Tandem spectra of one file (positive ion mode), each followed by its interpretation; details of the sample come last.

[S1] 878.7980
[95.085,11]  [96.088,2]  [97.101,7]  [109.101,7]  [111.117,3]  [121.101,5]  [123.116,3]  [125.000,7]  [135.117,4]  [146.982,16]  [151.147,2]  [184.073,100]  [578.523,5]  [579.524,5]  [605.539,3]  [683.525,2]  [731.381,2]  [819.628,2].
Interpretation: Fragments with one fitting formula: 109.101 C8H13+, 97.101 C7H13+, 95.085 C7H11+. Formula: undetermined. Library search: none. tR 4254 s.

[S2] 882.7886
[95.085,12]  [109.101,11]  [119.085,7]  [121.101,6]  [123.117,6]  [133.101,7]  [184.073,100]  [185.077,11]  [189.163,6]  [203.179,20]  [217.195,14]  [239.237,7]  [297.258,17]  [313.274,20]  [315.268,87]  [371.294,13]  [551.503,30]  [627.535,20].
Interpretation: Fragments with one fitting formula: 133.101 C10H13+, 123.117 C9H15+, 121.101 C9H13+, 119.085 C9H11+, 109.101 C8H13+, 95.085 C7H11+. Formula: undetermined. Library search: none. tR 4258 s.

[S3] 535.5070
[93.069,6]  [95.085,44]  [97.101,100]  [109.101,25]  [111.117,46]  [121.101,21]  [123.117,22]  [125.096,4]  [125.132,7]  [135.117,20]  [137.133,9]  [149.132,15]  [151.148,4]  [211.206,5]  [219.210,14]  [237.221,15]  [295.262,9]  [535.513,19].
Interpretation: Best ion formula, uncertain: C35H67O3+. tR 4259 s.
Peaks:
93.069 = C7H9+
95.085 = C7H11+
97.101 = C7H13+
109.101 = C8H13+
111.117 = C8H15+
121.101 = C9H13+
123.117 = C9H15+
125.132 = C9H17+
135.117 = C10H15+
137.133 = C10H17+
149.132 = C11H17+
211.206 = C14H27O+
219.210 = C16H27+
237.221 = C16H29O+
295.262 = C19H35O2+
535.513 = C35H67O3+ precursor

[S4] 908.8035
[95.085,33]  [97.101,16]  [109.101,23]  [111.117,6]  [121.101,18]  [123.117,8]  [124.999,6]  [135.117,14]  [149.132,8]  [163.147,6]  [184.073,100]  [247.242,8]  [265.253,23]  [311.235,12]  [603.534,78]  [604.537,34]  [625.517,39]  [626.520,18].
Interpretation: Fragments with one fitting formula: 163.147 C12H19+, 149.132 C11H17+, 135.117 C10H15+, 123.117 C9H15+, 121.101 C9H13+, 111.117 C8H15+, 109.101 C8H13+, 97.101 C7H13+, 95.085 C7H11+. Formula: undetermined. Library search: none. tR 4264 s.

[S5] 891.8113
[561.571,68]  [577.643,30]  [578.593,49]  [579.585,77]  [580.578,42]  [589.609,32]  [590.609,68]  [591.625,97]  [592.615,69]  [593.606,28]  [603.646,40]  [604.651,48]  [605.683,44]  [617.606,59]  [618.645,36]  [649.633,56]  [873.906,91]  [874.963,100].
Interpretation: Best ion formula, uncertain: C55H107N2O6+. Another ion of the same compound would help confirm this. tR 4266 s.

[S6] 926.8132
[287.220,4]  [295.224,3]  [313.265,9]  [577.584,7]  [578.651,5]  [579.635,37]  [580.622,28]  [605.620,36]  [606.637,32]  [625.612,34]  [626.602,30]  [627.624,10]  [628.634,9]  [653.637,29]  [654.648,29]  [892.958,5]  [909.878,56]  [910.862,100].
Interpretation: Best ion formula, uncertain: C59H108NO6+. tR 4267 s.

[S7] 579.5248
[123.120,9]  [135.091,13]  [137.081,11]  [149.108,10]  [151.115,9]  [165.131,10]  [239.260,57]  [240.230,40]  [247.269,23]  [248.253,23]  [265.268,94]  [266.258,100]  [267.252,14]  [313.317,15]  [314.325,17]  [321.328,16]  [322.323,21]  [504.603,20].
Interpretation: Fragments with one fitting formula: 137.081 C5H13O4+, 135.091 C8H11N2+. Formula: undetermined. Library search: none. tR 4268 s.

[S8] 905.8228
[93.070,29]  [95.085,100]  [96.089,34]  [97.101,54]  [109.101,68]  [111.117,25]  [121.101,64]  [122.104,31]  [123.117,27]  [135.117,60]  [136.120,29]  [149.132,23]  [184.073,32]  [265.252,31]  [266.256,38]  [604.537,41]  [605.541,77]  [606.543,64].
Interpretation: Fragments with one fitting formula: 149.132 C11H17+, 135.117 C10H15+, 123.117 C9H15+, 121.101 C9H13+, 111.117 C8H15+, 109.101 C8H13+, 97.101 C7H13+, 95.085 C7H11+, 93.070 C7H9+. Formula: undetermined. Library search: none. tR 4272 s.

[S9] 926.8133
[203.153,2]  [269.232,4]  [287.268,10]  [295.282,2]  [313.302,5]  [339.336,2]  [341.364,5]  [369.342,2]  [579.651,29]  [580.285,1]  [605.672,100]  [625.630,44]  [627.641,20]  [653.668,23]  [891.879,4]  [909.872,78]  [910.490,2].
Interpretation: Ion formula C59H108NO6+; adduct and structure open. This scan alone may not settle the call. tR 4275 s.

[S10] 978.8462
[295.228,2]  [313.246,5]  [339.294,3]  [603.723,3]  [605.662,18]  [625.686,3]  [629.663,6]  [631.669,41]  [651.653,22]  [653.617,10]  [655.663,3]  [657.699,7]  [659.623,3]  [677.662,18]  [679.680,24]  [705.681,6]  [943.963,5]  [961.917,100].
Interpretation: Best ion formula, uncertain: C63H112NO6+. tR 4280 s.

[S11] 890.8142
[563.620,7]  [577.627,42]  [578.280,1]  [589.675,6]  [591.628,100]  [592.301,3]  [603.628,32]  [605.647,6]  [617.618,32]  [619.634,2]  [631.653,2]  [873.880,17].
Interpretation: Ion formula C56H108NO6+; adduct and structure open. This scan alone may not settle the call. tR 4287 s.

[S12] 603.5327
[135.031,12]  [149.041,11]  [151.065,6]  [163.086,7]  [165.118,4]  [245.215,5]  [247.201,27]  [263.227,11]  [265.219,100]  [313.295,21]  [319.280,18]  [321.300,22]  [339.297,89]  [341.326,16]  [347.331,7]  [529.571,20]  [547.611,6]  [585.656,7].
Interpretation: Ion formula C39H71O4+; adduct and structure open. This scan alone may not settle the call. Much of the strong signal is not assigned to this ion. tR 4287 s.

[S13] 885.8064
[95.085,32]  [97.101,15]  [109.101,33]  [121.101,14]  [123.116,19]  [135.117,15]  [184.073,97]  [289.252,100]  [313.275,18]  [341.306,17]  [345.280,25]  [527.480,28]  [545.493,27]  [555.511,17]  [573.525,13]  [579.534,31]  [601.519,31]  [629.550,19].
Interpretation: Fragments with one fitting formula: 135.117 C10H15+, 123.116 C9H15+, 121.101 C9H13+, 109.101 C8H13+, 97.101 C7H13+, 95.085 C7H11+. Formula: undetermined. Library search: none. tR 4291 s.

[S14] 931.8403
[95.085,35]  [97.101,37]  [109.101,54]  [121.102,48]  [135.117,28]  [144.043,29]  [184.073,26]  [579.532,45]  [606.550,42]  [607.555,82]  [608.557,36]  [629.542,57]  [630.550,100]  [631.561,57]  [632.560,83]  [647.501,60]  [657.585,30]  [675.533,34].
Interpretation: Best ion formula, uncertain: C58H111N2O6+. Another ion of the same compound would help confirm this. tR 4292 s.

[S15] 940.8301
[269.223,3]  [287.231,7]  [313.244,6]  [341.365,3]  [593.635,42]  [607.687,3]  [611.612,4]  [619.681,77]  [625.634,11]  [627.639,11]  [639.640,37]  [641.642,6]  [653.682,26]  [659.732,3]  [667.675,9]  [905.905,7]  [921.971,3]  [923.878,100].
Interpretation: Best ion formula, uncertain: C60H110NO6+. tR 4294 s.

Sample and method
Organism or sample type: Homo sapiens
MS platform: LTQ Orbitrap Velos
Preparation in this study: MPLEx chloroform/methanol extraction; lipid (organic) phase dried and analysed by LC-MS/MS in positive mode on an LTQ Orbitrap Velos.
Method: lipidomics, positive mode
Material: Calu-3 2B4 cells
Time: 3 hours
Treatment: MERS-CoV delta35 mutant infection
Dataset: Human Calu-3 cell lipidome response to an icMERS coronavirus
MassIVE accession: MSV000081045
